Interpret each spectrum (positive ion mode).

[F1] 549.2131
strong (>30%): 153.055 [C8H9O3+] 339.123 [C20H19O5+] 307.096 [C19H15O4+] 340.129 [C20H20O5+•] 167.070 [C9H11O3+]
medium (5-30%): 174.068 [C11H10O2+•] 119.049 [C8H7O+] 111.044 [C6H7O2+] 209.081 [C11H13O4+] 251.107 [C17H15O2+] 308.101 216.078 [C13H12O3+•] 229.086 [C14H13O3+] 125.060 [C7H9O2+] 279.101 [C18H15O3+] 151.076 [C9H11O2+] 264.078 [C17H12O3+•] 147.044 [C9H7O2+]
Call: Best ion formula, uncertain: C31H33O9+. (p = 0.74). Retention 194 s.

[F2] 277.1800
strong (>30%): 277.179 [precursor] 231.174 [C16H23O+] 123.080 [C8H11O+] 215.128 133.101 [C10H13+] 151.112 [C10H15O+]
medium (5-30%): 121.101 [C9H13+] 109.065 [C7H9O+] 213.164 [C16H21+] 169.122 [C10H17O2+] 109.101 [C8H13+] 197.117 [C11H17O3+] 232.178 139.112 [C9H15O+] 97.065 [C6H9O+] 261.133 173.132 [C13H17+] 179.107 [C11H15O2+]
Call: [M+H]+ of C17H24O3; best candidate, uncertain: 13-Keto-8(14)-Podocarpen-18-oic acid, CC1(C(=O)O)CCCC2(C)C3CCC(=O)C=C3CCC12. (p = 0.64). Retention 194 s.
Structure candidates for C17H24O3 [M+H]+, most likely first: 13-Keto-8(14)-Podocarpen-18-oic acid, CC1(C(=O)O)CCCC2(C)C3CCC(=O)C=C3CCC12: 64% | CC1(C(=O)O)CCC2C(CCC3=CC(=O)CCC32C)C1: 5% | other: 31%

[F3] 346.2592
strong (>30%): 60.045 [C2H6NO+]
medium (5-30%): 346.260 [precursor] 173.118 [C9H17O3+] 160.133 [C8H18NO2+] 211.133 155.107 [C9H15O2+] 283.169 293.210 [C18H29O3+] 313.107 81.070 [C6H9+] 232.154 [C11H22NO4+] 139.112 [C9H15O+] 95.086 [C7H11+] 107.086 [C8H11+] 109.101 [C8H13+] 275.200 [C18H27O2+]
weak (<5%): 142.123 [C8H16NO+] 125.096 [C8H13O+]
Call: Best ion formula, uncertain: C18H36NO5+. A better scan would help confirm this. (p = 0.85). Retention 195 s.

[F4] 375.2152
strong (>30%): 375.215 [precursor] 357.204 [C20H30NaO4+]
medium (5-30%): 137.060 [C8H9O2+] 358.207 339.192 305.174 167.070 [C9H11O3+] 323.185 151.075 [C9H11O2+] 321.170 81.070 [C6H9+]
weak (<5%): 287.164 [C18H23O3+] 153.091 [C9H13O2+] 107.049 [C7H7O+] 95.049 [C6H7O+] 275.165 [C17H23O3+] 95.086 [C7H11+] 329.137
Call: Best ion formula, uncertain: C20H32NaO5+. (p = 0.78). Retention 195 s.

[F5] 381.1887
strong (>30%): 381.188 [precursor]
medium (5-30%): 363.181 [C20H27O6+] 347.186 107.086 [C8H11+] 301.179 [C19H25O3+] 283.168 [C19H23O2+] 317.176 [C19H25O4+] 289.179 [C18H25O3+] 345.169 [C20H25O5+] 167.107 [C10H15O2+] 299.165 [C19H23O3+] 329.173 95.086 [C7H11+] 319.193 365.195 271.168 [C18H23O2+] 81.070 [C6H9+] 109.101 [C8H13+]
Call: Likely formula C20H28O7 ([M+H]+, ion C20H29O7+). (p = 0.81). Retention 199 s.

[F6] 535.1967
strong (>30%): 137.060 [C8H9O2+] 337.107 [C20H17O5+]
medium (5-30%): 351.123 [C21H19O5+] 203.070 [C12H11O3+] 363.123 [C22H19O5+] 161.060 [C10H9O2+] 319.096 [C20H15O4+] 297.112 [C18H17O4+] 175.075 [C11H11O2+] 265.086 [C17H13O3+] 215.071 [C13H11O3+] 305.081 [C19H13O4+] 315.124 [C18H19O5+] 333.111 [C21H17O4+] 279.156 283.096 [C17H15O4+] 185.060 [C12H9O2+] 285.112 [C17H17O4+]
Call: Likely formula C30H30O9 ([M+H]+, ion C30H31O9+). (p = 0.83). Retention 201 s.
Structure candidates for C30H30O9 [M+H]+, most likely first: COc1cc(C2Oc3c(OC)cc(C4Oc5c(OC)cc(C=CC=O)cc5C4CO)cc3C2CO)ccc1O: 43% | other: 57%

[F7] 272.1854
strong (>30%): 81.070 [C6H9+] 95.086 [C7H11+] 135.117 [C10H15+] 227.124 145.101 [C11H13+] 171.117 [C13H15+] 107.086 [C8H11+] 131.085 [C10H11+] 211.076 119.085 [C9H11+] 109.101 [C8H13+] 183.081 93.070 [C7H9+] 272.187 [precursor] 165.070 197.097 105.070 [C8H9+] 163.112 [C11H15O+]
Call: Best ion formula, uncertain: C14H26NO4+. Another ion of the same compound would help confirm this. (p = 0.73). Retention 201 s.

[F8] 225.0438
strong (>30%): 168.981 [C4H9OS3+] 137.009 [C4H9OS2+] 57.070 [C4H9+]
medium (5-30%): 89.042 [C4H9S+] 225.044 [precursor] 87.026 [C4H7S+] 112.918 105.037 [C4H9OS+] 169.984
weak (<5%): 106.998 [C3H7S2+]
Call: Best ion formula, uncertain: C8H17OS3+. (p = 0.68). Retention 204 s.
Structure candidates for C8H16OS3 [M+H]+, most likely first: CC1(C)CS(=O)CC(C)(C)SS1 (in silico): 8% | Foetisulfide A, CCC(C)SSCC=C[S+](C)[O-]: 5% | CC1(C)CS(=O)C(C)(C)CSS1 (in silico): 4% | CC1(C)CSSCC(C)(C)S1=O (in silico): 3% | other: 80%

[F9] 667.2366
strong (>30%): 667.237 [precursor] 440.144
medium (5-30%): 205.047 [C9H10NaO4+] 441.148 425.121 203.069 [C10H12NaO3+] 219.064 [C10H12NaO4+] 249.074 [C11H14NaO5+] 167.070 [C9H11O3+] 137.060 [C8H9O2+] 231.063 [C11H12NaO4+] 177.053 [C8H10NaO3+]
weak (<5%): 339.123 [C20H19O5+] 367.212 176.045 192.078
Call: Tentatively COc1cc(C(O)C(CO)Oc2c(OC)cc(C3OCC4C(c5cc(OC)c(O)c(OC)c5)OCC34)cc2OC)cc(OC)c1O or a related isomer (C33H40O13, [M+Na]+). Class: Furanoid lignans. (p = 0.52). Retention 205 s.
Structure candidates for C33H40O13 [M+Na]+, most likely first: COc1cc(C(O)C(CO)Oc2c(OC)cc(C3OCC4C(c5cc(OC)c(O)c(OC)c5)OCC34)cc2OC)cc(OC)c1O: 32% | COc1cc(C2OCC3C(c4cc(OC)c(OC(CO)C(O)c5ccc(OC)c(O)c5OC)c(OC)c4)OCC23)cc(OC)c1O: 21% | other: 47%

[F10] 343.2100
strong (>30%): 151.076 [C9H11O2+] 123.080 [C8H11O+] 169.086 [C9H13O3+] 273.185 289.179 [C18H25O3+] 95.086 [C7H11+] 291.195 105.070 [C8H9+] 71.086 [C5H11+] 99.081 [C6H11O+] 307.190 [C18H27O4+] 107.049 [C7H7O+] 79.054 [C6H7+] 145.101 [C11H13+] 81.070 [C6H9+] 163.112 [C11H15O+]
medium (5-30%): 67.055 [C5H7+] 97.065 [C6H9O+]
Call: Likely formula C18H30O6 ([M+H]+, ion C18H31O6+). (p = 0.82). Retention 205 s.

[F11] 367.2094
strong (>30%): 367.209 [precursor]
medium (5-30%): 293.174 [C17H25O4+] 247.169 [C16H23O2+] 229.159 [C16H21O+] 279.156
weak (<5%): 349.200 [C20H29O5+] 269.189 [C19H25O+] 275.164 [C17H23O3+] 211.148 331.191 [C20H27O4+] 107.086 [C8H11+] 285.184 [C19H25O2+] 315.195 167.107 [C10H15O2+] 109.101 [C8H13+] 321.099 95.085 [C7H11+] 81.070 [C6H9+]
Call: Best ion formula, uncertain: C20H31O6+. A better scan would help confirm this. (p = 0.89). Retention 208 s.

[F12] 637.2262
strong (>30%): 637.226 [precursor] 440.144
medium (5-30%): 441.148 410.134 425.122 189.053 [C9H10NaO3+]
weak (<5%): 175.037 [C8H8NaO3+] 411.138 219.063 [C10H12NaO4+] 395.111 167.070 [C9H11O3+] 345.167 [C18H26NaO5+]
Call: Tentatively COc1ccc(C(O)C(CO)Oc2c(OC)cc(C3OCC4C(c5cc(OC)c(O)c(OC)c5)OCC34)cc2OC)cc1O or a related isomer (C32H38O12, [M+Na]+). Class: Furanoid lignans. (p = 0.52). Retention 208 s.
Structure candidates for C32H38O12 [M+Na]+, most likely first: buddlenol C, COc1cc(C(O)C(CO)Oc2c(OC)cc(C3OCC4C(c5cc(OC)c(O)c(OC)c5)OCC34)cc2OC)ccc1O: 30% | COc1cc(C(O)C(OC)Oc2c(OC)cc(C3OCC4C(c5cc(OC)c(O)c(OC)c5)OCC34)cc2OC)ccc1O: 11% | COc1cc(C2OCC3C(c4cc(OC)c(OC(CO)C(O)c5cccc(O)c5OC)c(OC)c4)OCC23)cc(OC)c1O: 7% | COc1ccc(C(O)C(CO)Oc2c(OC)cc(C3OCC4C(c5cc(OC)c(O)c(OC)c5)OCC34)cc2OC)cc1O: 7% | COc1cc(C(O)C(CO)Oc2c(OC)cc(C3OC(c4cc(OC)c(O)c(OC)c4)C4COCC34)cc2OC)ccc1O: 3% | other: 42%

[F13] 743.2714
strong (>30%): 153.055 [C8H9O3+] 323.091 [C19H15O5+] 355.118 [C20H19O6+]
medium (5-30%): 295.096 [C18H15O4+] 121.028 [C7H5O2+] 245.081 [C14H13O4+] 137.060 [C8H9O2+] 324.095 111.044 [C6H7O2+] 327.122 [C19H19O5+] 267.101 [C17H15O3+] 356.122 125.060 [C7H9O2+] 340.130 [C20H20O5+•] 167.070 [C9H11O3+] 339.123 [C20H19O5+] 337.106 [C20H17O5+] 357.133 [C20H21O6+]
Call: Best ion formula, uncertain: C41H43O13+. Another ion of the same compound would help confirm this. (p = 0.62). Retention 208 s.

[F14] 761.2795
strong (>30%): 167.070 [C9H11O3+] 323.091 [C19H15O5+] 355.118 [C20H19O6+] 153.055 [C8H9O3+] 353.102 [C20H17O6+] 137.060 [C8H9O2+] 327.122 [C19H19O5+] 367.118 [C21H19O6+]
medium (5-30%): 335.091 [C20H15O5+] 151.075 [C9H11O2+] 354.107 149.060 [C9H9O2+] 337.107 [C20H17O5+] 295.096 [C18H15O4+] 191.070 [C11H11O3+] 121.028 [C7H5O2+] 324.096 215.071 [C13H11O3+]
Call: Best ion formula, uncertain: C41H45O14+. (p = 0.78). Retention 209 s.

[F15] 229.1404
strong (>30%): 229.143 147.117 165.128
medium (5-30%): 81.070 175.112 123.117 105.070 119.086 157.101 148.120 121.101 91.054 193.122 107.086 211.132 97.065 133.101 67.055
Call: No confident match or formula. Retention 209 s.

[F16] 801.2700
strong (>30%): 167.070 [C9H11O3+]
medium (5-30%): 121.029 [C7H5O2+] 175.037 [C8H8NaO3+] 399.143 245.081 [C14H13O4+] 417.154 181.050 [C9H9O4+] 107.049 [C7H7O+] 168.074 385.126 [C19H22NaO7+] 209.081 [C11H13O4+] 191.070 [C11H11O3+] 263.091 [C14H15O5+] 235.096 [C13H15O4+] 219.064 [C10H12NaO4+] 149.060 [C9H9O2+] 233.080 [C13H13O4+] 367.118
Call: [M+Na]+ of C41H46O15; best candidate, uncertain: COc1cc(C(O)C(CO)Oc2ccc(C(O)C(CO)Oc3c(OC)cc(C4Oc5c(OC)cc(C=CC=O)cc5C4CO)cc3OC)cc2OC)ccc1O. A better scan would help confirm this. (p = 0.55). Retention 209 s.
Structure candidates for C41H46O15 [M+Na]+, most likely first: COc1cc(C(O)C(CO)Oc2ccc(C(O)C(CO)Oc3c(OC)cc(C4Oc5c(OC)cc(C=CC=O)cc5C4CO)cc3OC)cc2OC)ccc1O: 55% | other: 45%

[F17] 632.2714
strong (>30%): 191.070 [C11H11O3+] 181.050 [C9H9O4+] 167.070 [C9H11O3+]
medium (5-30%): 209.081 [C11H13O4+] 263.091 [C14H15O5+] 151.039 [C8H7O3+] 137.060 [C8H9O2+] 177.055 [C10H9O3+] 149.060 [C9H9O2+] 192.074 181.085 [C10H13O3+] 179.070 [C10H11O3+] 219.102 [C13H15O3+] 131.049 [C9H7O+] 163.076 [C10H11O2+] 233.081 [C13H13O4+] 235.097 [C13H15O4+] 161.060 [C10H9O2+]
Call: Tentatively buddlenol C, COc1cc(C(O)C(CO)Oc2c(OC)cc(C3OCC4C(c5cc(OC)c(O)c(OC)c5)OCC34)cc2OC)ccc1O or a related isomer (C32H38O12, [M+NH4]+). Class: Furanoid lignans. (p = 0.52). Retention 209 s.

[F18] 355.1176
strong (>30%): 323.091 [C19H15O5+] 355.118 [precursor] 295.096 [C18H15O4+]
medium (5-30%): 121.028 [C7H5O2+] 324.096 267.102 [C17H15O3+] 252.078 [C16H12O3+•] 245.081 [C14H13O4+] 55.018 [C3H3O+] 167.070 [C9H11O3+] 327.123 [C19H19O5+] 280.073 [C17H12O4+•] 201.055 [C12H9O3+] 296.102 235.075 [C16H11O2+] 249.091 [C17H13O2+] 277.086 [C18H13O3+] 281.079
Call: Likely formula C20H18O6 ([M+H]+, ion C20H19O6+). (p = 0.75). Retention 210 s.
Structure candidates for C20H18O6 [M+H]+, most likely first: COC1=C(c2ccc(O)cc2)C2(CO2)C(OC)(c2ccc(O)cc2)C1=O: 8% | 3-Hydroxyterphenyllin, COc1cc(-c2ccc(O)cc2)c(OC)c(O)c1-c1ccc(O)c(O)c1: 3% | other: 89%

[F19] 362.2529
strong (>30%): 167.070 [C9H11O3+] 193.122 [C12H17O2+] 291.195 [C18H27O3+] 189.112 [C9H17O4+] 125.096 [C8H13O+] 309.206 [C18H29O4+]
medium (5-30%): 151.112 [C10H15O+] 273.185 [C18H25O2+] 95.086 [C7H11+] 93.070 [C7H9+] 97.101 [C7H13+] 223.133 107.086 [C8H11+] 81.070 [C6H9+] 99.081 [C6H11O+] 345.170 133.101 [C10H13+] 171.102 [C9H15O3+]
Call: Best ion formula, uncertain: C18H36NO6+. The call may need more than this one scan. (p = 0.62). Retention 212 s.

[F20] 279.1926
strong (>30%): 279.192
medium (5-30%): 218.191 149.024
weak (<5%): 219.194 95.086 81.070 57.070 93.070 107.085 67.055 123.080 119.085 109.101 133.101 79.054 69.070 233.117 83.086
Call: Small ions: 109.101 C8H13+, 95.086 C7H11+, 83.086 C6H11+, 81.070 C6H9+, 79.054 C6H7+, 69.070 C5H9+, 67.055 C5H7+, 57.070 C4H9+. Retention 212 s.

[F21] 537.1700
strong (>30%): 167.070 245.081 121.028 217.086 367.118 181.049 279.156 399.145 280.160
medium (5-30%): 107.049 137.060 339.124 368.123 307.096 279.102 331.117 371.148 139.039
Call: Unknown. Retention 213 s.

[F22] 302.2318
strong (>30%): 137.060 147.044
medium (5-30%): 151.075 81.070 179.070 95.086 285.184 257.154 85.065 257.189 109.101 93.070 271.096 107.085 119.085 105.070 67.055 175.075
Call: Small ions: 109.101 C8H13+, 95.086 C7H11+, 93.070 C7H9+, 81.070 C6H9+, 67.055 C5H7+. Retention 215 s.

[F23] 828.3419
strong (>30%): 167.070 [C9H11O3+] 181.050 [C9H9O4+] 191.070 [C11H11O3+] 417.154 [C22H25O8+] 565.207 [C31H33O10+]
medium (5-30%): 137.060 [C8H9O2+] 387.144 [C21H23O7+] 416.146 173.060 [C11H9O2+] 205.086 [C12H13O3+] 233.081 [C13H13O4+] 203.070 [C12H11O3+] 566.211 327.123 [C19H19O5+] 247.096 [C14H15O4+] 235.096 [C13H15O4+] 133.028 [C8H5O2+] 329.102 [C18H17O6+]
Call: Tentatively COc1cc(C(O)C(CO)Oc2c(OC)cc(C3OCC4C(c5cc(OC)c(OC(CO)C(O)c6ccc(O)c(OC)c6)c(OC)c5)OCC34)cc2OC)ccc1O or a related isomer (C42H50O16, [M+NH4]+). (p = 0.52). Retention 217 s.
Structure candidates for C42H50O16 [M+NH4]+, most likely first: COc1cc(C(O)C(CO)Oc2ccc(C(O)C(CO)Oc3c(OC)cc(C4OCC5C(c6cc(OC)c(O)c(OC)c6)OCC45)cc3OC)cc2OC)ccc1O: 20% | COc1cc(C(O)C(CO)Oc2c(OC)cc(C3OCC4C(c5cc(OC)c(OC(CO)C(O)c6ccc(O)c(OC)c6)c(OC)c5)OCC34)cc2OC)ccc1O: 7% | Phyllostadimer A, COc1cc(C(O)C2COC(c3cc(OC)c(O)c(OC)c3)C(C3COC(C(O)c4ccc(O)c(OC)c4)COC3c3cc(OC)c(O)c(OC)c3)CO2)ccc1O: 3% | other: 70%

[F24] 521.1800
strong (>30%): 383.149 [C22H23O6+] 121.029 [C7H5O2+]
medium (5-30%): 384.152 167.070 [C9H11O3+] 229.086 [C14H13O3+] 368.126 [C21H20O6+•] 351.123 [C21H19O5+] 291.101 [C19H15O3+] 231.101 [C14H15O3+] 107.049 [C7H7O+] 323.128 [C20H19O4+] 319.097 [C20H15O4+] 263.106 [C18H15O2+] 353.101 [C20H17O6+] 308.103 201.091 [C13H13O2+] 336.099 337.106 [C20H17O5+]
Call: Likely formula C29H28O9 ([M+H]+, ion C29H29O9+). (p = 0.71). Retention 217 s.

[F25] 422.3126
strong (>30%): 229.144 [C12H21O4+]
medium (5-30%): 173.117 [C9H17O3+] 109.101 [C8H13+] 269.174 67.055 [C5H7+] 230.147 155.107 [C9H15O2+] 351.253 [C21H35O4+] 277.216 [C18H29O2+] 81.070 [C6H9+] 125.096 [C8H13O+] 93.070 [C7H9+] 227.128 [C12H19O4+] 95.086 [C7H11+] 149.133 [C11H17+] 137.060 [C8H9O2+] 189.112 [C9H17O4+] 369.265 [C21H37O5+]
Call: Likely the lipid MG 18:1;O3 (C21H40O7, [M+NH4]+). (p = 0.72). Retention 218 s.

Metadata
Acquired on: Q Exactive
Preparation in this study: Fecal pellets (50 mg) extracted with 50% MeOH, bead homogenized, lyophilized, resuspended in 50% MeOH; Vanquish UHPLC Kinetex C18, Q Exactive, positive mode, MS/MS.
Sample metadata: run type: medium control; material: bedding
Data set: ONR RatStudy
